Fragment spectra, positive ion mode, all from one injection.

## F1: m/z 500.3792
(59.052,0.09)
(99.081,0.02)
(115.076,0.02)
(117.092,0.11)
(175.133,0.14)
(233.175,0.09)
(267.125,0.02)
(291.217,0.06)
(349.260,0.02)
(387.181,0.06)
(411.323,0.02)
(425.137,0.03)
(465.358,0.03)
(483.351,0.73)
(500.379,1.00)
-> Composition C24H54NO9+; not identified further. A better scan would help confirm this. It comes off at 0.5 min.

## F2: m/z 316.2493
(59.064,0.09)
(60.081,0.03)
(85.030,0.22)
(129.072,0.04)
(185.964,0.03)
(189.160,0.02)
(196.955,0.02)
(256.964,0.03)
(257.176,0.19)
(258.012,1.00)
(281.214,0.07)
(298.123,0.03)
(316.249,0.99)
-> Tentative composition C17H34NO4+. A better scan would help confirm this. It comes off at 0.5 min.

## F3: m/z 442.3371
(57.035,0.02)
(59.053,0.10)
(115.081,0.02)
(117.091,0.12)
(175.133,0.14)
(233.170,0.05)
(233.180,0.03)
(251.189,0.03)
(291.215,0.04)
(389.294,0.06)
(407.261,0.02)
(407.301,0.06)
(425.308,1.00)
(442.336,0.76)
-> Candidate ion formulas, none certain: C25H48NO3S+ (54% of fragment height). It comes off at 0.6 min.

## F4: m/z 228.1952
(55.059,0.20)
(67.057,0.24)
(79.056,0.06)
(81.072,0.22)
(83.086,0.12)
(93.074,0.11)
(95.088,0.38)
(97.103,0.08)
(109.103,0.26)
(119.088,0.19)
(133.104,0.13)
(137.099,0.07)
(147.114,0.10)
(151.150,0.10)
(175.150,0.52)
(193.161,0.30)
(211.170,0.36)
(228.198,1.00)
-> Tentative composition C13H26NO2+. A better scan would help confirm this. Some main peaks are unassigned, so the spectrum may be mixed. It comes off at 0.6 min.

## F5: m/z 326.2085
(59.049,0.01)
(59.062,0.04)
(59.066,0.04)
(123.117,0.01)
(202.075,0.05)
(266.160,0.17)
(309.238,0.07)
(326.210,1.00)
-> Small ions: 123.117 C9H15+, 59.049 C3H7O+. It comes off at 0.6 min.

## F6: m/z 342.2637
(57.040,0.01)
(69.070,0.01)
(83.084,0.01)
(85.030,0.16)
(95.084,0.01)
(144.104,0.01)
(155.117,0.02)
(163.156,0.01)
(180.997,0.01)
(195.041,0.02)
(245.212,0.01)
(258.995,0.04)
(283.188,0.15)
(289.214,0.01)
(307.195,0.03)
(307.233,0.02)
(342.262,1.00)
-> Tentative composition C19H36NO4+. A better scan would help confirm this. It comes off at 0.6 min.

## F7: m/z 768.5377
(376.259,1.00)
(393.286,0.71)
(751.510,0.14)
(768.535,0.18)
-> Tentative composition C42H70N7O6+. This ion alone may not settle the call. It comes off at 0.6 min.
Fragment ions: 393.286: C21H37N4O3+ | 751.510: C42H67N6O6+ loss of NH3 | 768.535: C42H70N7O6+ precursor

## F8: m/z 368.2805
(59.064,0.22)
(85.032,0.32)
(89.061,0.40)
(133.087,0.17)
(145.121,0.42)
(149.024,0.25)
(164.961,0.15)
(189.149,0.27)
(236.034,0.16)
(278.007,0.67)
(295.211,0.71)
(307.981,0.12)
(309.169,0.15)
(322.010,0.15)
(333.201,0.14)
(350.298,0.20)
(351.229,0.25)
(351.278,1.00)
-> Small ions: 133.087 C6H13O3+. Commonly read as 133.087 (polyethylene glycol unit), though other structures fit. It comes off at 0.8 min.

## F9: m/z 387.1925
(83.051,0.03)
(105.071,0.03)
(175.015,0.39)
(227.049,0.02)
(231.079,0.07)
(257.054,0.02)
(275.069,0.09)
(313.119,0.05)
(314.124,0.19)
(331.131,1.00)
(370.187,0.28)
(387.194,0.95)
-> Tentative composition C21H27N2O5+. This ion alone may not settle the call. It comes off at 0.8 min.
Fragment ions: 313.119: C17H17N2O4+ loss of C4H10O | 331.131: C17H19N2O5+ loss of C4H8 | 387.194: C21H27N2O5+ precursor

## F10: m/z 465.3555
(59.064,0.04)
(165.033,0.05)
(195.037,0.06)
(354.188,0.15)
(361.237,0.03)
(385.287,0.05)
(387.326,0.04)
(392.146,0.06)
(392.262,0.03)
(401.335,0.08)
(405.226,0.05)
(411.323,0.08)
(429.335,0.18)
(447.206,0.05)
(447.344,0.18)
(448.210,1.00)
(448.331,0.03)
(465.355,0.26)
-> Tentative composition C28H49O5+. A better scan would help confirm this. Some main peaks are unassigned, so the spectrum may be mixed. It comes off at 0.8 min.

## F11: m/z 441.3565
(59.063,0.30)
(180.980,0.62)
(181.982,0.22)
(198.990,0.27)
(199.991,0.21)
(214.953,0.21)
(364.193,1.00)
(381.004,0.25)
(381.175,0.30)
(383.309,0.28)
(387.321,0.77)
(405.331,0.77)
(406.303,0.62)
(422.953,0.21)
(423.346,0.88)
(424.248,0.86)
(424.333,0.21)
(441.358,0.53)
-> Tentative composition C26H49O5+. A better scan would help confirm this. It comes off at 0.8 min.

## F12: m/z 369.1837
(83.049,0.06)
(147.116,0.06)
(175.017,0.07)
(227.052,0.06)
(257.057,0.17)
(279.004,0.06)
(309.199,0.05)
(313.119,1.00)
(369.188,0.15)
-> Tentative composition C21H25N2O4+. It comes off at 0.9 min.
Fragment ions: 83.049: C5H7O+ | 257.057: C13H9N2O4+ | 313.119: C17H17N2O4+ loss of C4H8

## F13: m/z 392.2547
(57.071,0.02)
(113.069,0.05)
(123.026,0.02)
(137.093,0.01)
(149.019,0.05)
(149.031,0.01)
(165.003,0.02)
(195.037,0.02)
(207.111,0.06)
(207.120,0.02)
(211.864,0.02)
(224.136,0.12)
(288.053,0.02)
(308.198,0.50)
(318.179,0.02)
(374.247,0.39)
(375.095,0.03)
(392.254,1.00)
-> Ion C21H34N3O4+, likely [M+H]+ of C21H33N3O4; structure open. A better scan would help confirm this. It comes off at 0.9 min.
Fragment ions: 308.198: C16H26N3O3+ loss of C5H8O | 374.247: C21H32N3O3+ loss of H2O | 392.254: C21H34N3O4+ precursor

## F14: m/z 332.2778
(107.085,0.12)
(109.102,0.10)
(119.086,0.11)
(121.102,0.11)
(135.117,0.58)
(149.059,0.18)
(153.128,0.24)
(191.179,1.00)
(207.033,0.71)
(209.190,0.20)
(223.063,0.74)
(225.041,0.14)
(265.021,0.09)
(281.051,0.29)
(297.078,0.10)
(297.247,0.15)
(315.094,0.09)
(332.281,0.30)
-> Small ions: 121.102 C9H13+, 119.086 C9H11+, 109.102 C8H13+, 107.085 C8H11+. It comes off at 0.9 min.

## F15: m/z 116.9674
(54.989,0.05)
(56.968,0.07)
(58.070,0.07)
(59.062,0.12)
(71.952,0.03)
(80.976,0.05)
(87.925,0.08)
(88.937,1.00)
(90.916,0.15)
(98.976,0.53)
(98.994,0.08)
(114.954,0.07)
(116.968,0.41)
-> Reads as inorganic or metal-containing ion. It comes off at 1.0 min.

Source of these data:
Sample origin: Homo sapiens
Run details: clinical group: bipolar disorder (type I); material: fasted plasma; method: positive mode QTOF
Data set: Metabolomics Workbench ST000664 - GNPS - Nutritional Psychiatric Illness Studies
